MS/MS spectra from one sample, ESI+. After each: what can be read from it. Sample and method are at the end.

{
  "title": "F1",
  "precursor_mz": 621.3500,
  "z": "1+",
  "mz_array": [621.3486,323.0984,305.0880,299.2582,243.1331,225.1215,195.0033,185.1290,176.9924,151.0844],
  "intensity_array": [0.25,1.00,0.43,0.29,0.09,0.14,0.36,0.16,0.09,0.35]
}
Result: No confident formula. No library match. Eluted at 291 s.

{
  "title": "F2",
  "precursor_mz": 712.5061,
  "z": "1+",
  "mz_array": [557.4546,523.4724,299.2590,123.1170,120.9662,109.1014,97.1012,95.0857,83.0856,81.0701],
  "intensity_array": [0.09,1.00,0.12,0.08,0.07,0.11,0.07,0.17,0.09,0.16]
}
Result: Fragments with one fitting formula: 123.1170 C9H15+, 109.1014 C8H13+, 97.1012 C7H13+, 95.0857 C7H11+, 83.0856 C6H11+, 81.0701 C6H9+. Tentative formulas, best first: C45H66N3O4+, score 0.11. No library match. Eluted at 310 s.

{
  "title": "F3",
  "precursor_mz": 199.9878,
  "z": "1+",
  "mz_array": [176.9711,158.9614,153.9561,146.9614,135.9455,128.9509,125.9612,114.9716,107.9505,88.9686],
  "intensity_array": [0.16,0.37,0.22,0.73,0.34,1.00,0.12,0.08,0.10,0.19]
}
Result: Likely inorganic or metal-containing ion. Confidence 0.80. Eluted at 91 s.

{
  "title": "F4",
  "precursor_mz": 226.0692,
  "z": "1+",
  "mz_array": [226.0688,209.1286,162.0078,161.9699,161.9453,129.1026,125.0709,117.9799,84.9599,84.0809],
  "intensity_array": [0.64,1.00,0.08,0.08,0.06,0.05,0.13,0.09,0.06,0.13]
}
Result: Best ion formula, uncertain: C8H13NNaO5+. Possibly formed in the source. Eluted at 36 s.

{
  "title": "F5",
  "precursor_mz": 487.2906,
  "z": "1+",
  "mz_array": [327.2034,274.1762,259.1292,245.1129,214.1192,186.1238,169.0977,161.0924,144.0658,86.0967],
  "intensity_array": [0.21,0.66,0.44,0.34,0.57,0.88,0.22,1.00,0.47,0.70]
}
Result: Fragments with one fitting formula: 169.0977 C8H13N2O2+, 161.0924 C6H13N2O3+, 144.0658 C6H10NO3+, 86.0967 C5H12N+. No confident formula. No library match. Eluted at 126 s.

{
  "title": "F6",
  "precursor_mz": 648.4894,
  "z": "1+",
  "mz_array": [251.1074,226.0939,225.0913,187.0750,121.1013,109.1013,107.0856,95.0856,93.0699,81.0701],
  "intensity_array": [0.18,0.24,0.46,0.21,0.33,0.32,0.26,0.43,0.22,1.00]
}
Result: Fragments with one fitting formula: 121.1013 C9H13+, 109.1013 C8H13+, 107.0856 C8H11+, 95.0856 C7H11+, 93.0699 C7H9+, 81.0701 C6H9+. No confident formula. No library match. Eluted at 349 s.

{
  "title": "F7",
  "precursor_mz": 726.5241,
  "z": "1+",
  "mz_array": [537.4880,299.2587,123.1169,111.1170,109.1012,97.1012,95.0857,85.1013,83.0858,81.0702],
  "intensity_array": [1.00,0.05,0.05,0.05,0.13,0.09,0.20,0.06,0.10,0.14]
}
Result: Fragments with one fitting formula: 111.1170 C8H15+, 109.1012 C8H13+, 97.1012 C7H13+, 95.0857 C7H11+, 85.1013 C6H13+, 83.0858 C6H11+, 81.0702 C6H9+. No confident formula. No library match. Eluted at 310 s.

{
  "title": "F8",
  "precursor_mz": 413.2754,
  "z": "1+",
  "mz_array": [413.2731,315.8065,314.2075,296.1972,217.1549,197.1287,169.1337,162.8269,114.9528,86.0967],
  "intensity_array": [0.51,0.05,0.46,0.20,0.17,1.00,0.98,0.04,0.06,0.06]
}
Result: Fragments with one fitting formula: 169.1337 C9H17N2O+, 86.0967 C5H12N+. Tentative formulas, best first: C20H37N4O5+, score 0.10. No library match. Eluted at 130 s.

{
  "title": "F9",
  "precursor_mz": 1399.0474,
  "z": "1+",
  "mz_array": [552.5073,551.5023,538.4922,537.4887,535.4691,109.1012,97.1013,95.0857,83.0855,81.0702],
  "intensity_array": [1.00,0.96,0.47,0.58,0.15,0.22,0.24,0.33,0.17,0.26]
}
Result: Fragments with one fitting formula: 109.1012 C8H13+, 97.1013 C7H13+, 95.0857 C7H11+, 83.0855 C6H11+, 81.0702 C6H9+. No confident formula. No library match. Eluted at 339 s.

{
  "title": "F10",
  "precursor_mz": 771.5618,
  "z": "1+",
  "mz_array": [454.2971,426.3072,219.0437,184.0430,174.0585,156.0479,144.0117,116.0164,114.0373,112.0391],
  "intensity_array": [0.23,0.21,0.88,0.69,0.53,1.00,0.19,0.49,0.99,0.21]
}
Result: Fragments with one fitting formula: 112.0391 C5H6NO2+. No confident formula. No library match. Eluted at 342 s.

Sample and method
Organism: Bacillus subtilis
Acquired on: Q Exactive
Data set: Bacillus-Fungus interaction IV
